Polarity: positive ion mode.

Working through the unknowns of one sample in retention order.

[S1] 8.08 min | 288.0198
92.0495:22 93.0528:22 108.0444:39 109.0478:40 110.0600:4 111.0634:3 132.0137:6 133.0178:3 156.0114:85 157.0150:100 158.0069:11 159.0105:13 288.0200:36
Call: Tentatively Cc1onc(NS(=O)(=O)c2ccc(N)cc2)c1Cl (C10H10ClN3O3S, [M+H]+). (p = 0.65).
Peak formulas, by exact mass: 92.0495 C6H6N+ | 108.0444 C6H6NO+ | 156.0114 C6H6NO2S+ | 159.0105 C6H7O3S+ | 288.0200 C10H11ClN3O3S+ precursor
Chance of each structure for C10H10ClN3O3S [M+H]+: Cc1onc(NS(=O)(=O)c2ccc(N)cc2)c1Cl (65%) | other (35%)

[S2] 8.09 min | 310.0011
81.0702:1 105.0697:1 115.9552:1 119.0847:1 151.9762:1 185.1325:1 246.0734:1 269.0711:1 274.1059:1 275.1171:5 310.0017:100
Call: Ion formula probably C10H10ClN3NaO3S+. Another ion of the same compound would help confirm this.

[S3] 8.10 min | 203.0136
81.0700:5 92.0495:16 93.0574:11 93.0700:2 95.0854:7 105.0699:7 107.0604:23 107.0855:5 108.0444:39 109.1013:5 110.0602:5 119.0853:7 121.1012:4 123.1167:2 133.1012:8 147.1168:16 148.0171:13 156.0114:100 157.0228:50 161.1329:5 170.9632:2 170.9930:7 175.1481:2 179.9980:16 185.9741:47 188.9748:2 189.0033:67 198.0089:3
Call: Small ions: 108.0444 C6H6NO+, 107.0604 C6H7N2+. Formula: undetermined. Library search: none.

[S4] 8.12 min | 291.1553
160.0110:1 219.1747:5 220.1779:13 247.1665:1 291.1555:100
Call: Ion formula probably C15H24NaO4+. Another ion of the same compound would help confirm this.

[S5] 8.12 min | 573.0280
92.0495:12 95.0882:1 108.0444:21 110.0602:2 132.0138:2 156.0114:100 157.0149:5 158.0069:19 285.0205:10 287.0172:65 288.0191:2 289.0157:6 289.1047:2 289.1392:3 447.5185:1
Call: The ion at 287.0172 would be the monomer if this is a proton-bound dimer. Small ions: 108.0444 C6H6NO+, 92.0495 C6H6N+. Formula: undetermined. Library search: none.

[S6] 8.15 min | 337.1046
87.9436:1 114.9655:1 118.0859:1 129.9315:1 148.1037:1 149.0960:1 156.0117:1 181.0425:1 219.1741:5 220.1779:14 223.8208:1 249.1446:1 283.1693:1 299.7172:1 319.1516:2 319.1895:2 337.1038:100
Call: Ion formula probably C18H18NaO5+. Another ion of the same compound would help confirm this.

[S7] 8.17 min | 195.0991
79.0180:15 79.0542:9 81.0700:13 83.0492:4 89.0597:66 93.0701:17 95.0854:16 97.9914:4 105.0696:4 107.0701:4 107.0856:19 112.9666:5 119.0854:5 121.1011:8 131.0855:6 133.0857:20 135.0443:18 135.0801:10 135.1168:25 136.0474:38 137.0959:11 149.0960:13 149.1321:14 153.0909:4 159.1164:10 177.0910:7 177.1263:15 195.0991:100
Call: Ion formula probably C9H16NaO3+. (p = 0.65).
Peak formulas, by exact mass: 79.0180 C5H3O+ | 79.0542 C6H7+ | 81.0700 C6H9+ | 83.0492 C5H7O+ | 89.0597 C4H9O2+ | 93.0701 C7H9+ | 95.0854 C7H11+ | 105.0696 C8H9+ (CH7NaO3 lost) | 107.0701 C4H11O3+ (C5H5Na lost) | 107.0856 C8H11+ (CH5NaO3 lost) | 119.0854 C9H11+ (H5NaO3 lost) | 121.1011 C9H13+ (H3NaO3 lost) | 133.0857 C6H13O3+ (C3H3Na lost) | 135.0801 C9H11O+ (H5NaO2 lost) | 137.0959 C9H13O+ (H3NaO2 lost) | 153.0909 C9H13O2+ (H3NaO lost) | 195.0991 C9H16NaO3+ precursor

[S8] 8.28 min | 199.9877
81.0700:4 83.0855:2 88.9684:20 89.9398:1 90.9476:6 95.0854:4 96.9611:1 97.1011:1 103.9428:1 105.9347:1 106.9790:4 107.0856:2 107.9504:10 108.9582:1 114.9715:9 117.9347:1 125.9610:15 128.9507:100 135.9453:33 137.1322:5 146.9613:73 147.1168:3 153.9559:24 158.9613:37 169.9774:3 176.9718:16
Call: Likely inorganic or metal-containing ion. (p = 0.80)

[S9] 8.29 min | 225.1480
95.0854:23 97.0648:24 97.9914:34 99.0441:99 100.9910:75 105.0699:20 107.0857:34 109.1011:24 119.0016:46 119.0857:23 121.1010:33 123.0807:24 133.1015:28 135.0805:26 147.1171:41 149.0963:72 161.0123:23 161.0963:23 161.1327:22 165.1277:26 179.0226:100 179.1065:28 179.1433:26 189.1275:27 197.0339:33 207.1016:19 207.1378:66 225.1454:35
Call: Likely formula C13H20O3 ([M+H]+, ion C13H21O3+). (p = 0.94).
Peak formulas, by exact mass: 95.0854 C7H11+ | 97.0648 C6H9O+ | 99.0441 C5H7O2+ | 105.0699 C8H9+ | 107.0857 C8H11+ | 109.1011 C8H13+ | 119.0857 C9H11+ | 121.1010 C9H13+ | 123.0807 C8H11O+ | 133.1015 C10H13+ (C3H8O3 lost) | 135.0805 C9H11O+ (C4H10O2 lost) | 147.1171 C11H15+ (C2H6O3 lost) | 149.0963 C10H13O+ (C3H8O2 lost) | 161.0963 C11H13O+ (C2H8O2 lost) | 161.1327 C12H17+ (CH2O2 + H2O lost) | 165.1277 C11H17O+ (C2H4O2 lost) | 179.1065 C11H15O2+ (C2H6O lost) | 179.1433 C12H19O+ (CH2O2 lost) | 189.1275 C13H17O+ (2 H2O lost) | 207.1378 C13H19O2+ (H2O lost)

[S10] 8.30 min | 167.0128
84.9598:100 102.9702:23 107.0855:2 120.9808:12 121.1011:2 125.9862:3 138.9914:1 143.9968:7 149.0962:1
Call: Likely inorganic or metal-containing ion. (p = 0.80)

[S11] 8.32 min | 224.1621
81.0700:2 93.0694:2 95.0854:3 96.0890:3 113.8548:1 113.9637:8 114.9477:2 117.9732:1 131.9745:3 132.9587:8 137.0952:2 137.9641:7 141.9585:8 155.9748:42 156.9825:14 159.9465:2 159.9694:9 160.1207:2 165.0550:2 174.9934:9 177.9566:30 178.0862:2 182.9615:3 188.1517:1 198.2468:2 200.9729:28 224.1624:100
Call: Ion formula C11H23NNaO2+; adduct and structure open. Another ion of the same compound would help confirm this. Some main peaks are unassigned, so the spectrum may be mixed.

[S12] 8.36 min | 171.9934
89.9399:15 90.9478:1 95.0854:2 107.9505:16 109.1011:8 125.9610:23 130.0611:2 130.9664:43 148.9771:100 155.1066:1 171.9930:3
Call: Likely inorganic or metal-containing ion. (p = 0.80)

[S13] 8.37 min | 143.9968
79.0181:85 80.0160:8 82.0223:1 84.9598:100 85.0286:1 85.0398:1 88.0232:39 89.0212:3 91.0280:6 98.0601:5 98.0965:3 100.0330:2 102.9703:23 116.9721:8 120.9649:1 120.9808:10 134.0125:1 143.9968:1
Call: Small ions: 79.0181 C5H3O+. Formula: undetermined. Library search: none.

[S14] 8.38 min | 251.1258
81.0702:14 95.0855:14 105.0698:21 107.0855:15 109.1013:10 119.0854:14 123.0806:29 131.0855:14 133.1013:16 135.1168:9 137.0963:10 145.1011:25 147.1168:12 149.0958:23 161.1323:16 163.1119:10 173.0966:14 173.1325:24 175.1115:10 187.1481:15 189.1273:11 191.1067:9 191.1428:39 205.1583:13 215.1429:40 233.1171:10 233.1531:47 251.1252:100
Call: Likely formula C12H20O4 ([M+Na]+, ion C12H20NaO4+). (p = 0.85).
Peak formulas, by exact mass: 81.0702 C6H9+ | 95.0855 C7H11+ | 105.0698 C8H9+ | 107.0855 C8H11+ | 109.1013 C8H13+ | 119.0854 C9H11+ | 123.0806 C8H11O+ | 131.0855 C10H11+ | 133.1013 C10H13+ | 135.1168 C10H15+ | 137.0963 C9H13O+ | 145.1011 C11H13+ | 147.1168 C11H15+ | 149.0958 C10H13O+ | 163.1119 C11H15O+ (CH5NaO3 lost) | 173.0966 C12H13O+ (H7NaO3 lost) | 175.1115 C12H15O+ (H5NaO3 lost) | 191.1067 C12H15O2+ (H5NaO2 lost) | 251.1252 C12H20NaO4+ precursor

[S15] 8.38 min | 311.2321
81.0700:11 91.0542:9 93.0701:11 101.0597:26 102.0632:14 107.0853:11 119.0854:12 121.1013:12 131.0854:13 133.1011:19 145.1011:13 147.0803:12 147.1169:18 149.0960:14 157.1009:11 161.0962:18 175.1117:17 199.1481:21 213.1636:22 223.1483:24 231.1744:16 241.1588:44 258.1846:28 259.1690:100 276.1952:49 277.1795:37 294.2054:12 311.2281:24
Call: Losses from the precursor: NH3 to 294.2054, H2O + NH3 to 276.1952. Small ions: 147.1169 C11H15+, 133.1011 C10H13+, 121.1013 C9H13+, 119.0854 C9H11+, 107.0853 C8H11+, 101.0597 C5H9O2+, 93.0701 C7H9+, 91.0542 C7H7+, 81.0700 C6H9+. Formula candidates: C17H31N2O3+ (score 0.34, explains 63%). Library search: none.

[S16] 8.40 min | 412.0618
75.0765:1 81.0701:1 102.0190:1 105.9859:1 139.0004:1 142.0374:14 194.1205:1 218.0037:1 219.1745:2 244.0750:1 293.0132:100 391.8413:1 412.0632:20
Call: Formula candidates: C18H17Cl2FN3O3+ (score 0.48, explains 86%). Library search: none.

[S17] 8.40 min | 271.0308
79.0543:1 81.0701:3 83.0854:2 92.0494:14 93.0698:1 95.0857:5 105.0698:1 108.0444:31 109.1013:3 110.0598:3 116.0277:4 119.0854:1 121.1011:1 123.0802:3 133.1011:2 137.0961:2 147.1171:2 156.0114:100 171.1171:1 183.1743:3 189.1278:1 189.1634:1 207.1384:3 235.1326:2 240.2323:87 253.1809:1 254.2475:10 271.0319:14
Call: Tentatively sulfamethizole, Cc1nnc(NS(=O)(=O)c2ccc(N)cc2)s1 (C9H10N4O2S2, [M+H]+). Likely class: Benzene and substituted derivatives. (p = 0.58).
Peak formulas, by exact mass: 92.0494 C6H6N+ | 95.0857 C7H11+ | 108.0444 C6H6NO+ | 116.0277 C3H6N3S+ | 156.0114 C6H6NO2S+ | 271.0319 C9H11N4O2S2+ precursor
Chance of each structure for C9H10N4O2S2 [M+H]+: sulfamethizole, Cc1nnc(NS(=O)(=O)c2ccc(N)cc2)s1 (58%) | other (42%)

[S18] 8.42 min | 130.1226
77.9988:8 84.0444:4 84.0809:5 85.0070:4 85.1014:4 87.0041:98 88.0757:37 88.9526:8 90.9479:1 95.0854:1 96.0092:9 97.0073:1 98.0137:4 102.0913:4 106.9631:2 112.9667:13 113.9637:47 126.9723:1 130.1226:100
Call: Likely formula C7H15NO ([M+H]+, ion C7H16NO+). Some main peaks are unassigned, so the spectrum may be mixed.

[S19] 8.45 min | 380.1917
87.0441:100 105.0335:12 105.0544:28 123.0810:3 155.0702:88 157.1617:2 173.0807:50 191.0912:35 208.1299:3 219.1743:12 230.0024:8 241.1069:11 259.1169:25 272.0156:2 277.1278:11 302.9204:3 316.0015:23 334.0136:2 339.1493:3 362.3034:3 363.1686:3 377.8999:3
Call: Tentatively CC(O)CC(=O)OC(C)CC(=O)OC(C)CC(=O)OC(C)CC(=O)O (C16H26O9, [M+NH4]+). Likely class: Carboxylic acids and derivatives. (p = 0.70).
Peak formulas, by exact mass: 87.0441 C4H7O2+ | 105.0335 C7H5O+ | 105.0544 C4H9O3+ | 155.0702 C8H11O3+ | 173.0807 C8H13O4+ | 191.0912 C8H15O5+ | 219.1743 C15H23O+ | 259.1169 C12H19O6+ | 277.1278 C12H21O7+
Chance of each structure for C16H26O9 [M+NH4]+: CC(O)CC(=O)OC(C)CC(=O)OC(C)CC(=O)OC(C)CC(=O)O (70%) | other (30%)
